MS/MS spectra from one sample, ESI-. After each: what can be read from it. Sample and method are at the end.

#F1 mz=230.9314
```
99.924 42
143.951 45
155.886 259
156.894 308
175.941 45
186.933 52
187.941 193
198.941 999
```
Likely inorganic or metal-containing ion. Confidence 0.80. Observed at 37.4 min. Collision energy 21.5.

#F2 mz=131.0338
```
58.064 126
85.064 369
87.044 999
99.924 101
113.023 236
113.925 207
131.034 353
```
Mass differences fit CO2 to 87.044. The spectrum may be mixed. Observed at 37.5 min. Collision energy 21.5.

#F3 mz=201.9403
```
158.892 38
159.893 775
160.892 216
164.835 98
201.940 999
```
Likely inorganic or metal-containing ion. Confidence 0.80. Observed at 37.5 min. Collision energy 21.5.

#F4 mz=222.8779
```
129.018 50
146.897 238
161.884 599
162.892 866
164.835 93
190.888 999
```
Likely inorganic or metal-containing ion. Confidence 0.80. Observed at 37.4 min. Collision energy 21.5.

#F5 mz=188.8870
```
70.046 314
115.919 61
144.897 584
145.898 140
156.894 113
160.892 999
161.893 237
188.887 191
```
Likely inorganic or metal-containing ion. Confidence 0.80. Observed at 37.4 min. Collision energy 21.5.

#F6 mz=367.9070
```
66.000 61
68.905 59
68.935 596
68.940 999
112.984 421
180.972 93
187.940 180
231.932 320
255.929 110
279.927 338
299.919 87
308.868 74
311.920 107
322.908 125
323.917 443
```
Likely inorganic or metal-containing ion. A better scan would help confirm this. Confidence 0.78. Observed at 37.5 min. Collision energy 21.5.

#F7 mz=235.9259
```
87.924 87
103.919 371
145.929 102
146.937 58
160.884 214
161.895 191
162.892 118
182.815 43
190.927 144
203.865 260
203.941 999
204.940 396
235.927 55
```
Likely inorganic or metal-containing ion. Confidence 0.80. Observed at 37.4 min. Collision energy 21.5.

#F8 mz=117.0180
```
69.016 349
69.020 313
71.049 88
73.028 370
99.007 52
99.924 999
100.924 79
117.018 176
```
Likely inorganic or metal-containing ion. A better scan would help confirm this. Confidence 0.78. The spectrum may be mixed. Observed at 37.4 min. Collision energy 21.5.

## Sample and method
Source: Solanum lycopersicum
Acquired on: Thermo Q Exactive Plus Orbitrap
Sample metadata: strain: Moneymaker; extract: isopropanol/chloroform/methanol lipid extraction; treatment: control (no waterlogging); method: C30 reversed phase, negative mode; material: roots; chromatography: Reversed phase; Thermo Accucore C30 (150 x 2.1mm,2.6um)
Title: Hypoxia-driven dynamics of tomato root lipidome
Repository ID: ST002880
